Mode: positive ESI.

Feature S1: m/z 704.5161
- 89.061 100% C4H9O2+
- 71.087 33% C5H11+
- 313.274 33% C19H37O3+
- 133.086 28% C6H13O3+
- 57.071 27% C4H9+
- 85.102 27% C6H13+
- 83.086 17% C6H11+
- 339.291 15% C21H39O3+
- 87.045 12% C4H7O2+
- 196.061 11% C9H10NO4+
- 69.071 11% C5H9+
- 95.086 10% C7H11+
- 97.102 10% C7H13+
- 81.071 10% C6H9+
- 702.413 9%
- 73.066 9% C4H9O+
- 109.102 8% C8H13+
- 101.060 8% C5H9O2+
- 314.278 4%
- 121.102 4%
- 117.091 4%
- 392.291 4%
Call: [M+NH4]+ of C34H70O13; a weak lead is CCCCCCCCCCOCCOCCOCCOCCOCCOCCOCCOCCOCCOCCOCCOCCO or something close to it. Class: Organooxygen compounds. (p = 0.51). It comes off at 13.1 min.
Candidates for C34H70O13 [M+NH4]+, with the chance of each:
- CCCCCCCCCCOCCOCCOCCOCCOCCOCCOCCOCCOCCOCCOCCOCCO 0.29
- not listed 0.71

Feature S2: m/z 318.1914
- 135.081 100% C9H11O+ (loss of C6H17NO5)
- 101.060 54% C5H9O2+
- 93.011 37%
- 171.102 31% C9H15O3+ (loss of C6H13NO3)
- 185.118 23% C10H17O3+ (loss of C5H11NO3)
- 105.070 19% C8H9+
- 143.071 12%
- 73.066 12% C4H9O+
- 57.071 10% C4H9+
- 136.084 9%
- 107.050 7% C7H7O+
- 209.074 7%
- 115.076 7% C6H11O2+
- 157.123 7% C9H17O2+ (loss of C6H11NO4)
- 87.045 6% C4H7O2+
- 71.050 5% C4H7O+
- 143.107 5% C8H15O2+ (loss of C7H13NO4)
- 69.071 5% C5H9+
- 85.066 5% C5H9O+
- 57.035 5% C3H5O+
- 172.106 4%
- 173.097 4%
Call: C15H28NO6+; most likely C15H24O6 as [M+NH4]+. No structure assigned. This scan alone may not settle the call. (p = 0.87). It comes off at 13.1 min.

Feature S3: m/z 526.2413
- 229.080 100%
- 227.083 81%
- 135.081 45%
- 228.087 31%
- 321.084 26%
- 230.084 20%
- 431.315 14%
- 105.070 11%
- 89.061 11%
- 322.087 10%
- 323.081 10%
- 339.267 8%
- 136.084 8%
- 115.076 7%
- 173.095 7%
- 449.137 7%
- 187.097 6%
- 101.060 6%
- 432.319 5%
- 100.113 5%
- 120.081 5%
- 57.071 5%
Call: Fragments with one fitting formula: 105.070 C8H9+, 89.061 C4H9O2+. It comes off at 13.2 min.

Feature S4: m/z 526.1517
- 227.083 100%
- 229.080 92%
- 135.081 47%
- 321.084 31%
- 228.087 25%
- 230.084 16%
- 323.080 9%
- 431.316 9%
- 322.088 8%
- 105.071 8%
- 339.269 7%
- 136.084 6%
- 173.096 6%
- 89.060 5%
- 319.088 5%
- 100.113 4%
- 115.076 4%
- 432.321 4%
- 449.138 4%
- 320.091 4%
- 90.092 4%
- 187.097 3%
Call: Fragments with one fitting formula: 105.071 C8H9+, 89.060 C4H9O2+. It comes off at 13.2 min.

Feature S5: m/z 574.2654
- 485.323 100%
- 486.325 33%
- 115.076 33% C6H11O2+
- 484.311 32%
- 159.117 30% C12H15+
- 101.060 29% C5H9O2+
- 313.275 18%
- 185.132 17% C14H17+
- 213.128 16% C15H17O+
- 239.106 15% C16H15O2+
- 187.113 15% C13H15O+
- 100.113 15% C6H14N+
- 73.066 14% C4H9O+
- 86.061 14% C4H8NO+
- 89.061 13% C4H9O2+
- 336.159 13% C21H22NO3+
- 125.060 12% C7H9O2+
- 211.112 11% C15H15O+
- 196.061 10% C9H10NO4+
- 318.148 10% C21H20NO2+
- 468.345 10%
- 346.143 9%
Call: C30H40NO10+; most likely C30H39NO10 as [M+H]+. No structure assigned. This scan alone may not settle the call. (p = 0.76). It comes off at 13.2 min.

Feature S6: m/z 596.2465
- 596.245 100% precursor
- 101.060 20% C5H9O2+
- 355.262 19%
- 100.113 19% C6H14N+
- 357.278 18% C24H37O2+
- 115.076 17% C6H11O2+
- 143.071 17%
- 429.336 16%
- 337.253 16%
- 105.070 16% C8H9+
- 89.060 16% C4H9O2+
- 432.161 15%
- 339.267 14%
- 73.066 14% C4H9O+
- 371.257 8%
- 227.084 8%
- 378.115 8%
- 134.097 8% C9H12N+
- 335.126 8% C19H20NaO4+
- 90.092 7% C4H12NO+
- 353.248 7%
- 436.171 7% C20H29NaO9+•
Call: C30H39NNaO10+; most likely C30H39NO10 as [M+Na]+. No structure assigned. Another ion of the same compound would help confirm this. (p = 0.71). It comes off at 13.2 min.

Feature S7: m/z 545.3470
- 545.345 100% precursor
- 105.071 83% C8H9+
- 485.324 70% C28H46NaO5+ (loss of C2H4O2)
- 115.076 38% C6H11O2+
- 89.061 32%
- 486.326 21%
- 86.061 20%
- 106.074 15%
- 101.061 12% C5H9O2+
- 121.066 12% C8H9O+
- 133.087 12%
- 90.092 11%
- 73.066 10% C4H9O+
- 100.113 9%
- 213.128 9% C15H17O+
- 87.045 9% C4H7O2+
- 185.133 7% C14H17+
- 339.270 7% C24H35O+
- 346.145 7%
- 422.060 6%
- 225.128 6% C16H17O+
- 336.161 6%
Call: C30H50NaO7+; most likely C30H50O7 as [M+Na]+. No structure assigned. (p = 0.83). It comes off at 13.2 min.

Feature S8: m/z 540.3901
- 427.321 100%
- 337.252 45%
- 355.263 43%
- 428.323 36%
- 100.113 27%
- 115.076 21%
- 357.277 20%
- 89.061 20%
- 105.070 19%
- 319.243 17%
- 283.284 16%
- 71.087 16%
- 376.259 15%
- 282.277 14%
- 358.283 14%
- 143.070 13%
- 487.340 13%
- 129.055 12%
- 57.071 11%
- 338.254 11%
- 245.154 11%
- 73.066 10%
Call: Best ion formula, uncertain: C30H54NO7+. It comes off at 13.2 min.

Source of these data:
Organism: Fusarium fujikuroi
Instrument: Q Exactive
Sample: material: culture extract; treatment: conditioned medium of R. solanacearum ΔrmyA mutant (no ralsolamycin); medium: high-nitrogen ICI medium (60 mM NH4NO3)
Study: Fusarium
